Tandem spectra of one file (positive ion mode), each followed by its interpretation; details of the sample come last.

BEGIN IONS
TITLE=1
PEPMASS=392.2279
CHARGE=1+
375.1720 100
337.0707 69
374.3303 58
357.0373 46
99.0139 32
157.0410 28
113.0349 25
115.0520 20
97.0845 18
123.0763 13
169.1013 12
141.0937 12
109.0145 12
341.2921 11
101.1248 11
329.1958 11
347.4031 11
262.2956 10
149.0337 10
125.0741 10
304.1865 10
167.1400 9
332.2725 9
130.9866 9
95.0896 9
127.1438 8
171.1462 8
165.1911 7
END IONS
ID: Fragments with one fitting formula: 169.1013 C13H13+, 113.0349 C4H5N2O2+. Elutes at 3.1 min.

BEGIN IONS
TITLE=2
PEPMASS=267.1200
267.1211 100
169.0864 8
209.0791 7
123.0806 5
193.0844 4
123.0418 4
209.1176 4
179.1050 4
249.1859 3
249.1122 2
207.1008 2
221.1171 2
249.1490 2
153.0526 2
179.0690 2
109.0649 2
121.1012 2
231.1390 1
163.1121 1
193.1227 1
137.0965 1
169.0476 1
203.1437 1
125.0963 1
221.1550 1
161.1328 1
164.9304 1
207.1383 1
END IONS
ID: Tentative composition C12H20NaO5+. Elutes at 2.9 min.
Annotated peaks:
- 109.0649: C7H9O+
- 121.1012: C9H13+
- 123.0418: C5H8NaO2+
- 123.0806: C8H11O+
- 125.0963: C8H13O+
- 137.0965: C9H13O+
- 153.0526: C6H10NaO3+
- 163.1121: C11H15O+
- 169.0476: C6H10NaO4+
- 169.0864: C9H13O3+
- 179.0690: C8H12NaO3+
- 179.1050: C9H16NaO2+
- 193.0844: C9H14NaO3+
- 193.1227: C12H17O2+
- 209.0791: C9H14NaO4+
- 209.1176: C12H17O3+
- 267.1211: C12H20NaO5+ (precursor)

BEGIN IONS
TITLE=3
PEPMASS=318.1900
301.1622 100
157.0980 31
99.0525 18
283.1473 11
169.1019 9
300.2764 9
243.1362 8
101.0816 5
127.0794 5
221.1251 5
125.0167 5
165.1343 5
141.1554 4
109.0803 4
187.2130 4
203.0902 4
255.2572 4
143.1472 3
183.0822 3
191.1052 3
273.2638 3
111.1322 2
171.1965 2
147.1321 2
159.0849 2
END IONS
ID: The ion is C15H28NO6+. This scan alone may not settle the call. Elutes at 2.4 min.

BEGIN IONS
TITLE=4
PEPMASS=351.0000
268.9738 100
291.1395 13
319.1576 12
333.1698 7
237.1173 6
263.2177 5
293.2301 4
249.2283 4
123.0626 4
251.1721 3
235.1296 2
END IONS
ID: Reads as salt cluster ion (C8H12O8Na5+). This scan alone may not settle the call. Elutes at 2.7 min.

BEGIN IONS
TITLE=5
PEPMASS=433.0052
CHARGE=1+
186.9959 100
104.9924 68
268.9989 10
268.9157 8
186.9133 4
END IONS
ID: Reads as salt cluster ion (C10H15O10Na6+). Elutes at 2.8 min.

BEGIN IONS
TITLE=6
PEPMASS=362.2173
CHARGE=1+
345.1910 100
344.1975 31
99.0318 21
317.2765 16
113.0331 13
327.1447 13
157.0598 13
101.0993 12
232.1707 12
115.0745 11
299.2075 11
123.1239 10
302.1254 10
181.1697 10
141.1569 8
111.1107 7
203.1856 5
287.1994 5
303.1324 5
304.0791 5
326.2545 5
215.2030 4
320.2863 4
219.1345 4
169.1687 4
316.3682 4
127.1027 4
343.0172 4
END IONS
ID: The ion is C17H32NO7+. This scan alone may not settle the call. Elutes at 3.1 min.
Annotated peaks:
- 115.0745: C6H11O2+
- 232.1707: C15H22NO+
- 345.1910: C17H29O7+

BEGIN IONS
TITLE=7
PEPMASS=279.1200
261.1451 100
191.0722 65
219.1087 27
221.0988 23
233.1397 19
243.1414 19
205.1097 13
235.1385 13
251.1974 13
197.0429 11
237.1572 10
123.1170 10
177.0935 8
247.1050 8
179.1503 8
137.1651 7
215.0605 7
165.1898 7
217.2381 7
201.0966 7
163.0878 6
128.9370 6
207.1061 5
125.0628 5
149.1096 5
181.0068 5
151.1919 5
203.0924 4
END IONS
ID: Tentative composition C13H20NaO5+. This scan alone may not settle the call. Elutes at 2.8 min.

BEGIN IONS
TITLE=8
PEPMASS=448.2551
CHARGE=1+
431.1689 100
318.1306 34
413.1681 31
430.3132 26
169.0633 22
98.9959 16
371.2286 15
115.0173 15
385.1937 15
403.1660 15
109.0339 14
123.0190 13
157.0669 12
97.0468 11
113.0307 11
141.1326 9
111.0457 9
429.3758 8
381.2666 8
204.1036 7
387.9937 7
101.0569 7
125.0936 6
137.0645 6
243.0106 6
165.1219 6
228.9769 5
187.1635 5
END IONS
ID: Fragments with one fitting formula: 123.0190 C5H3N2O2+. Elutes at 2.0 min.

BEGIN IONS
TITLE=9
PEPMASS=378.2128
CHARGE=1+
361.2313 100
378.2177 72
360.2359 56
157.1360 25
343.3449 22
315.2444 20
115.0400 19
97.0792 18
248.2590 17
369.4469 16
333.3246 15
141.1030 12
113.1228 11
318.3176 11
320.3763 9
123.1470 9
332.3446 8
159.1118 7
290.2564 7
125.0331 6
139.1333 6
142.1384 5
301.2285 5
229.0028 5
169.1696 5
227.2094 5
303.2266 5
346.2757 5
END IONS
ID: Fragments with one fitting formula: 169.1696 C10H21N2+, 141.1030 C7H13N2O+. Elutes at 2.3 min.

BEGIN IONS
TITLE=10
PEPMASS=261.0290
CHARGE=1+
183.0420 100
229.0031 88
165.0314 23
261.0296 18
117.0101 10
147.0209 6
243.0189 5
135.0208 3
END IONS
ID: Likely metal adduct ion. Elutes at 2.4 min.

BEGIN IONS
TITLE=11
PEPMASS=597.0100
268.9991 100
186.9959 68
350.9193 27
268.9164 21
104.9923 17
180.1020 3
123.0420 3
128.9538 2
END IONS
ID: Reads as salt cluster ion (C14H21O14Na8+). Elutes at 2.7 min.

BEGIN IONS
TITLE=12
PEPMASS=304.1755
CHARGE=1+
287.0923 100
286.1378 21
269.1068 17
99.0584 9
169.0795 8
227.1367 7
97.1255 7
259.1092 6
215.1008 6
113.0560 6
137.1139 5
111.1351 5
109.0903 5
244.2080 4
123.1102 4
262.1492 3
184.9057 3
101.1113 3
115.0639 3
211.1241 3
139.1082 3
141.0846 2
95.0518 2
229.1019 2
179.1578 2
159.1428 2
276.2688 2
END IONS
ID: Tentative composition C14H26NO6+. This scan alone may not settle the call. Much of the strong signal is not assigned to this ion. Elutes at 3.1 min.

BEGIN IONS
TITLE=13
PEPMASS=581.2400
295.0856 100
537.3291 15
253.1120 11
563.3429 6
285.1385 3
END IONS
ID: Tentative composition C33H33N4O6+. This scan alone may not settle the call. Elutes at 2.4 min.

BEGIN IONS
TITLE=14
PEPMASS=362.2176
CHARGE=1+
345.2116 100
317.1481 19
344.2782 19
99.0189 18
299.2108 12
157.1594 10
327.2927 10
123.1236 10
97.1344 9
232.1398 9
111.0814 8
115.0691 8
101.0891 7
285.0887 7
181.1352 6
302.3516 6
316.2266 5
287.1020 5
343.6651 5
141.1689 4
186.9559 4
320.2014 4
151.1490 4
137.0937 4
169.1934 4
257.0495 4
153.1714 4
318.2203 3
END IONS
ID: The ion is C17H32NO7+. This scan alone may not settle the call. Elutes at 2.2 min.

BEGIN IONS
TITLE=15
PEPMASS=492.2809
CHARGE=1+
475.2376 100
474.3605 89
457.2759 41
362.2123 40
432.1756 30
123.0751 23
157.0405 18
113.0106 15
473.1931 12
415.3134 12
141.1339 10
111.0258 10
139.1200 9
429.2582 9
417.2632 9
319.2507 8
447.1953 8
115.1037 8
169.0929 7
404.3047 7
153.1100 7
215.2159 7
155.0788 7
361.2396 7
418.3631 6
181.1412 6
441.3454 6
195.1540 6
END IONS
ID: The ion is C23H42NO10+. This scan alone may not settle the call. Elutes at 3.2 min.

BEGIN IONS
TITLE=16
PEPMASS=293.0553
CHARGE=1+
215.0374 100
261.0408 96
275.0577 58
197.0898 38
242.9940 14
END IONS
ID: Likely inorganic or metal-containing ion. This scan alone may not settle the call. Elutes at 2.3 min.

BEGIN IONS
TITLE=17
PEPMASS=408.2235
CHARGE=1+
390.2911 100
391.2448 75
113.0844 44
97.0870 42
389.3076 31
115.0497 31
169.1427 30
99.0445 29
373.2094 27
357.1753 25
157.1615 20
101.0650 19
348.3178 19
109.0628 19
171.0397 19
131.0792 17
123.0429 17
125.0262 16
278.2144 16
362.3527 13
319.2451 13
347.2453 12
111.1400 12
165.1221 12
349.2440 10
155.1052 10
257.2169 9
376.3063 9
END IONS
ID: Fragments with one fitting formula: 171.0397 C6H7N2O4+, 99.0445 C5H7O2+. Elutes at 3.0 min.

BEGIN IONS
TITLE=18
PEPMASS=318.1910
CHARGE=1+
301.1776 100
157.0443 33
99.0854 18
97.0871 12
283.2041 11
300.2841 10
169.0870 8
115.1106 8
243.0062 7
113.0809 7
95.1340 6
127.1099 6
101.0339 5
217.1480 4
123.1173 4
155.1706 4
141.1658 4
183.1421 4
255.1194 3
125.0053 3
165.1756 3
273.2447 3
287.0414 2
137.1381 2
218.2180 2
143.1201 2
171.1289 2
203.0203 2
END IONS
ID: The ion is C15H28NO6+. This scan alone may not settle the call. Much of the strong signal is not assigned to this ion. Elutes at 3.1 min.

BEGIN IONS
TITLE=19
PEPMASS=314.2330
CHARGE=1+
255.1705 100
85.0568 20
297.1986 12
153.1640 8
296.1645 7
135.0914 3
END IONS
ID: Tentative composition C17H32NO4+. This scan alone may not settle the call. Much of the strong signal is not assigned to this ion. Elutes at 3.1 min.

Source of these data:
Organism or sample type: Homo sapiens
MS platform: LTQ Velos ETD
Material: blood plasma
Clinical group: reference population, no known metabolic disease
Method: LC-MS/MS lipidomics positive mode
Project: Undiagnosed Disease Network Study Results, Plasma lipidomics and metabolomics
